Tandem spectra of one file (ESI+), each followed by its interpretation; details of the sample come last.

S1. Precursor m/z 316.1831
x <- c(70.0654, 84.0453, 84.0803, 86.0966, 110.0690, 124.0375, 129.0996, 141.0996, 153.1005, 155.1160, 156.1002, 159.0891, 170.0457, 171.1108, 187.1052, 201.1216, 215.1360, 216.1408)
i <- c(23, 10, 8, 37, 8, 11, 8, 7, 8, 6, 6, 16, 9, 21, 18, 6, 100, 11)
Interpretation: Fragments with one fitting formula: 86.0966 C5H12N+, 84.0803 C5H10N+, 70.0654 C4H8N+. Elutes at 35 s.

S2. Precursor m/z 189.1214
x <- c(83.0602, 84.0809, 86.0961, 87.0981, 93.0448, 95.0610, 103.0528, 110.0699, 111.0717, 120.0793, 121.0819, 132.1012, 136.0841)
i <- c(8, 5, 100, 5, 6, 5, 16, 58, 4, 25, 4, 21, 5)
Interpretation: Fragments with one fitting formula: 86.0961 C5H12N+, 83.0602 C4H7N2+. Elutes at 37 s.

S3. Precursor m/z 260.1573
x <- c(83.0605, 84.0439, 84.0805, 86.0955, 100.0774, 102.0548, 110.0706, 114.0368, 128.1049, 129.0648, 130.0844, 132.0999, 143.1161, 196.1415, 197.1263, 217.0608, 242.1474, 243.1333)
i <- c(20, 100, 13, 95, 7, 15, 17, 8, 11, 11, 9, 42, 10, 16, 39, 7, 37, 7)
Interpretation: No confident match or formula. Elutes at 38 s.

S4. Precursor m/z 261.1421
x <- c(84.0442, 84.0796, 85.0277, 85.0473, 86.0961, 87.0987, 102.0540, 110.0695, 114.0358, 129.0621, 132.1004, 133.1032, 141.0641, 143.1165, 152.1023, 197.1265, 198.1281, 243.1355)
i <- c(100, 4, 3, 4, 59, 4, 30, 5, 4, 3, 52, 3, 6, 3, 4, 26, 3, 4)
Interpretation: Fragments with one fitting formula: 86.0961 C5H12N+. Elutes at 42 s.

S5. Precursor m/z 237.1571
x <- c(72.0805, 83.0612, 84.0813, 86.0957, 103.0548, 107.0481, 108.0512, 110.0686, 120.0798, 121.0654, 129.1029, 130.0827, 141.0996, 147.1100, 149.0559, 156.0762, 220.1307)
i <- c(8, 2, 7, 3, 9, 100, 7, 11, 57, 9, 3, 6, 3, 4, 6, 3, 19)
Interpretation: Neutral losses: NH3 to 220.1307. Fragments with one fitting formula: 84.0813 C5H10N+, 72.0805 C4H10N+. Elutes at 43 s.

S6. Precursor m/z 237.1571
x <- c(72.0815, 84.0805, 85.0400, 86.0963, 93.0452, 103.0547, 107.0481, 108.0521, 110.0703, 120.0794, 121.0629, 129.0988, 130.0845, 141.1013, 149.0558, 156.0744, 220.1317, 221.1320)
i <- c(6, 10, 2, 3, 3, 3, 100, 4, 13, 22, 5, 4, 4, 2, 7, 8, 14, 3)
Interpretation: Candidate ion formulas, none certain: C8H21N4O4+ (score 0.84, explains 57%). The first would be C8H20N4O4 as [M+H]+. Under C8H21N4O4+: assigned ions: 149.0558 C4H9N2O4+, 84.0805 C5H10N+, 72.0815 C4H10N+. Elutes at 43 s.

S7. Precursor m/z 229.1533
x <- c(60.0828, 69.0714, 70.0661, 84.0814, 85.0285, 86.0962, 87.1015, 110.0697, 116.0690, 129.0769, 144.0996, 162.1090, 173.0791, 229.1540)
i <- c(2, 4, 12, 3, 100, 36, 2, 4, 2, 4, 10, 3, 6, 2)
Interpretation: Fragments with one fitting formula: 86.0962 C5H12N+, 85.0285 C4H5O2+. Elutes at 48 s.

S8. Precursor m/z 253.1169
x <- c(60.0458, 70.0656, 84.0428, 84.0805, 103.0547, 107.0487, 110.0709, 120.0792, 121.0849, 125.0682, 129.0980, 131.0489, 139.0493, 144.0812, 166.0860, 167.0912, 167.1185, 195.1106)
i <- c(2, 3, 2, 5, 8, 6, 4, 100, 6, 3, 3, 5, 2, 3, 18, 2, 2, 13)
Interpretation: Fragments with one fitting formula: 103.0547 C8H7+, 84.0805 C5H10N+. Elutes at 49 s.

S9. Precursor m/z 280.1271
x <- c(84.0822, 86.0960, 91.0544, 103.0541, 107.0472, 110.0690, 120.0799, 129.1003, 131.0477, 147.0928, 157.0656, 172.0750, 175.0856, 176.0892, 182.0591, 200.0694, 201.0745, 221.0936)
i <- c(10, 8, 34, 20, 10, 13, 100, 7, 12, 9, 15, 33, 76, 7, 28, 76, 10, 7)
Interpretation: Fragments with one fitting formula: 91.0544 C7H7+, 86.0960 C5H12N+. Elutes at 49 s.

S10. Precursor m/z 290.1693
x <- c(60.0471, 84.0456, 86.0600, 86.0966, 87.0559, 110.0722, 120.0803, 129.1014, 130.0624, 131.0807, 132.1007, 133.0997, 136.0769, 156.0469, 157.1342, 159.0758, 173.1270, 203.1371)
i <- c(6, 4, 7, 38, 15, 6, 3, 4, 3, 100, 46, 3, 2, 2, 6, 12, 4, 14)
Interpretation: Fragments with one fitting formula: 87.0559 C3H7N2O+, 86.0966 C5H12N+, 86.0600 C4H8NO+. Elutes at 50 s.

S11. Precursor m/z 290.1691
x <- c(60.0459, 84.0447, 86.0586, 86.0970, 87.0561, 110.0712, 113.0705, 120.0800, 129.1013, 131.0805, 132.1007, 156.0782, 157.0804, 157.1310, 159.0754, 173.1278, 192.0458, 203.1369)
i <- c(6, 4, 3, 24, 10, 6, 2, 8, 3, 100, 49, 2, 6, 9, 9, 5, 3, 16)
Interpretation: Fragments with one fitting formula: 110.0712 C5H8N3+, 86.0970 C5H12N+. Elutes at 52 s.

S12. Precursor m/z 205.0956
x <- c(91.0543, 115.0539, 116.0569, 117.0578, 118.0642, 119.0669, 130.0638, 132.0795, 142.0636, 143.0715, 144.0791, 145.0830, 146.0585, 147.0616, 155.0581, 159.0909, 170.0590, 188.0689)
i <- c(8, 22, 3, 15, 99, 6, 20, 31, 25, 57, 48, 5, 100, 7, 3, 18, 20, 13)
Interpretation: Neutral losses: NH3 to 188.0689, C2H5NO2 to 130.0638. Fragments with one fitting formula: 115.0539 C9H7+, 91.0543 C7H7+. Elutes at 52 s.

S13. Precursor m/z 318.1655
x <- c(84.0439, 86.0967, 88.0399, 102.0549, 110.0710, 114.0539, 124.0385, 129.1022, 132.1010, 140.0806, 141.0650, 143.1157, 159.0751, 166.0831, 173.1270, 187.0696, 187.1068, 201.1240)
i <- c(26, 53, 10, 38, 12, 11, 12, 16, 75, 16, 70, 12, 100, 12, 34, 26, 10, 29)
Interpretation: Fragments with one fitting formula: 129.1022 C6H13N2O+, 110.0710 C5H8N3+, 102.0549 C4H8NO2+, 88.0399 C3H6NO2+, 86.0967 C5H12N+, 84.0439 C4H6NO+. Elutes at 56 s.

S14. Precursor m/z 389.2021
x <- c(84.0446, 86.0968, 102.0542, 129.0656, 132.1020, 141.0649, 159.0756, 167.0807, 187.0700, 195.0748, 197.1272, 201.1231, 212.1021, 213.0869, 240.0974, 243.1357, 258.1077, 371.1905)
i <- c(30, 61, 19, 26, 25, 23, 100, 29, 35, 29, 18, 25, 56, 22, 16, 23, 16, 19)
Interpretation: Neutral losses: H2O to 371.1905. Fragments with one fitting formula: 132.1020 C6H14NO2+, 129.0656 C5H9N2O2+, 86.0968 C5H12N+, 84.0446 C4H6NO+. Elutes at 57 s.

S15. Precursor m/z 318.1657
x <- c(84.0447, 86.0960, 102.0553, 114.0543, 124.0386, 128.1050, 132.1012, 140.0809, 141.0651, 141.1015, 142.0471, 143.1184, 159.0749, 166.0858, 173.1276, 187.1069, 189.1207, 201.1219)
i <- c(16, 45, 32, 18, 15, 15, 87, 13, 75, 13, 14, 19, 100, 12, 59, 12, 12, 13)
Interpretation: Ion formula probably C13H24N3O6+. A better scan would help confirm this. Confidence 0.69. Elutes at 57 s.
Peak assignments: 84.0447: C4H6NO+ | 86.0960: C5H12N+ | 102.0553: C4H8NO2+ | 114.0543: C5H8NO2+ | 124.0386: C6H6NO2+ (C7H18N2O4 lost) | 132.1012: C6H14NO2+ (C7H10N2O4 lost) | 140.0809: C6H10N3O+ (C7H14O5 lost) | 141.0651: C6H9N2O2+ (C7H15NO4 lost) | 141.1015: C7H13N2O+ (C6H11NO5 lost) | 143.1184: C7H15N2O+ (C6H9NO5 lost) | 166.0858: C9H12NO2+ (C4H12N2O4 lost) | 187.1069: C8H15N2O3+ (C5H9NO3 lost)

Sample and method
Organism: Mus musculus
Acquired on: impact
Method: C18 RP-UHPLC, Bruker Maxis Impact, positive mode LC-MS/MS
